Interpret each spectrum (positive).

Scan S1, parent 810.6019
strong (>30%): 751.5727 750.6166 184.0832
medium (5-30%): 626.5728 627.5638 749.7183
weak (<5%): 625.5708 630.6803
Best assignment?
Tentative composition C46H85NO8P+. This scan alone may not settle the call. tR 1242 s.

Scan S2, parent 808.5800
strong (>30%): 625.5193 749.5123 [C41H75NaO8P+ (loss of C3H9N)] 146.9823 [C2H5NaO4P+] 808.5857 [precursor] 603.5375 [C39H71O4+]
weak (<5%): 626.5230 465.2401 750.5181
Annotation?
Composition C44H84NNaO8P+; not identified further. Likely class: Glycerophospholipids. (p = 0.95). tR 1242 s.

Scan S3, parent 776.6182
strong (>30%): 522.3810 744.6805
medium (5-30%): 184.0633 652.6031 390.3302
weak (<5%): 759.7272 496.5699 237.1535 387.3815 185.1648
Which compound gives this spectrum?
Tentative composition C43H87NO8P+. This scan alone may not settle the call. Some main peaks are unassigned, so the spectrum may be mixed. tR 1254 s.

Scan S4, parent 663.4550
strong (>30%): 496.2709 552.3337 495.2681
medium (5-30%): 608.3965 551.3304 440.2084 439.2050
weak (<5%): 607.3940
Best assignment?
Likely Tris(2,4-di-tert-butylphenyl)phosphate, CC(C)(C)c1ccc(OP(=O)(Oc2ccc(C(C)(C)C)cc2C(C)(C)C)Oc2ccc(C(C)(C)C)cc2C(C)(C)C)c(C(C)(C)C)c1 (C42H63O4P, [M+H]+). tR 1256 s.

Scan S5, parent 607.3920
strong (>30%): 495.2676 [C30H40O4P+]
medium (5-30%): 551.3302 [C34H48O4P+ (loss of C4H8)] 439.2050 [C26H32O4P+]
weak (<5%): 383.1423
Identity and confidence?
Likely formula C38H55O4P ([M+H]+, ion C38H56O4P+). Likely class: Organic phosphoric acids and derivatives. (p = 0.88). tR 1259 s.
Possible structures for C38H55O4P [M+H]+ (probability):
CC(C)(C)c1ccc(OP(=O)(Oc2ccc(C(C)(C)C)cc2C(C)(C)C)Oc2ccc(C(C)(C)C)cc2C(C)(C)C)cc1 (in silico) (0.16)
(2-tert-butylphenyl) bis(2,4-ditert-butylphenyl) phosphate, CC(C)(C)c1ccc(OP(=O)(Oc2ccccc2C(C)(C)C)Oc2ccc(C(C)(C)C)cc2C(C)(C)C)c(C(C)(C)C)c1 (0.04)
something else (0.80)

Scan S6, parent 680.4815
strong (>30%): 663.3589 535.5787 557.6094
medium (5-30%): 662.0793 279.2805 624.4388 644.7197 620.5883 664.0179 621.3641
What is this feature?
Tentative composition C42H67NO4P+. This ion alone may not settle the call. Some main peaks are unassigned, so the spectrum may be mixed. tR 1260 s.

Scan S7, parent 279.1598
strong (>30%): 149.0239 [C8H5O3+]
weak (<5%): 279.1560
Identity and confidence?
Likely formula C16H22O4 ([M+H]+, ion C16H23O4+). Likely class: Benzene and substituted derivatives. (p = 0.78). tR 1261 s.
Possible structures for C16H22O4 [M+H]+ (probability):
Dibutyl phthalate, CCCCOC(=O)c1ccccc1C(=O)OCCCC (0.30)
Octyl hydrogen phthalate, CCCCCCCCOC(=O)c1ccccc1C(=O)O (0.07)
Diisobutyl phthalate, CC(C)COC(=O)c1ccccc1C(=O)OCC(C)C (0.06)
something else (0.57)

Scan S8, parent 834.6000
strong (>30%): 651.5351 775.5278 [C43H77NaO8P+ (loss of C3H9N)] 146.9824 [C2H5NaO4P+]
medium (5-30%): 834.6011 [precursor] 629.5529 [C41H73O4+] 652.5406 776.5317
weak (<5%): 491.2557 630.5583 184.0742
What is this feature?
Tentative composition C46H86NNaO8P+. Likely class: Glycerophospholipids. (p = 0.59). tR 1271 s.

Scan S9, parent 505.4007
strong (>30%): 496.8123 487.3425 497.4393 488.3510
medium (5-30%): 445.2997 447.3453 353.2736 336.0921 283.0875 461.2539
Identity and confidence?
Tentative composition C30H53N2O4+. This scan alone may not settle the call. Some main peaks are unassigned, so the spectrum may be mixed. tR 1287 s.

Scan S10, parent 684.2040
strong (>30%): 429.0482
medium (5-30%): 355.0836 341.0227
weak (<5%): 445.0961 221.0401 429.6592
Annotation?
Likely siloxane background ion. This scan alone may not settle the call. (p = 0.93). tR 1295 s.

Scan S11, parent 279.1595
strong (>30%): 149.0238 [C8H5O3+]
weak (<5%): 279.1591 [precursor]
Best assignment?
Likely formula C16H22O4 ([M+H]+, ion C16H23O4+). Likely class: Benzene and substituted derivatives. (p = 0.77). tR 1307 s.
Possible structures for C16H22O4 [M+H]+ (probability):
Dibutyl phthalate, CCCCOC(=O)c1ccccc1C(=O)OCCCC (0.27)
Octyl hydrogen phthalate, CCCCCCCCOC(=O)c1ccccc1C(=O)O (0.07)
Diisobutyl phthalate, CC(C)COC(=O)c1ccccc1C(=O)OCC(C)C (0.07)
something else (0.59)

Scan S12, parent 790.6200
strong (>30%): 184.0828 [C5H14NO6+]
medium (5-30%): 185.0436 186.0207 790.6151 [precursor]
Identity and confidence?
Tentative composition C47H84NO8+. tR 1309 s.

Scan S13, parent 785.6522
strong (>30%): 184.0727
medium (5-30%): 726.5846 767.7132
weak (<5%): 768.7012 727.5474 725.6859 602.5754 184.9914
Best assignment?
Tentative composition C45H90N2O6P+. This scan alone may not settle the call. tR 1309 s.

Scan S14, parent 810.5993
strong (>30%): 146.9823 [C2H5NaO4P+] 627.5344 605.5524 [C39H73O4+]
medium (5-30%): 751.5275 [C41H77NaO8P+ (loss of C3H9N)] 184.0740 628.5385 606.5562 810.6018 [precursor] 467.2548 [C23H41NaO6P+]
weak (<5%): 265.2535
Annotation?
Composition C44H86NNaO8P+; not identified further. This scan alone may not settle the call. (p = 0.92). tR 1311 s.

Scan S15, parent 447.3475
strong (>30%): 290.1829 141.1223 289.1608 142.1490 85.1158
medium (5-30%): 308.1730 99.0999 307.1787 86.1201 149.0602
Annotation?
Tentative composition C28H47O4+. This scan alone may not settle the call. Some main peaks are unassigned, so the spectrum may be mixed. tR 1312 s.

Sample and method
Mass spectrometer: LTQ Velos ETD
Sample: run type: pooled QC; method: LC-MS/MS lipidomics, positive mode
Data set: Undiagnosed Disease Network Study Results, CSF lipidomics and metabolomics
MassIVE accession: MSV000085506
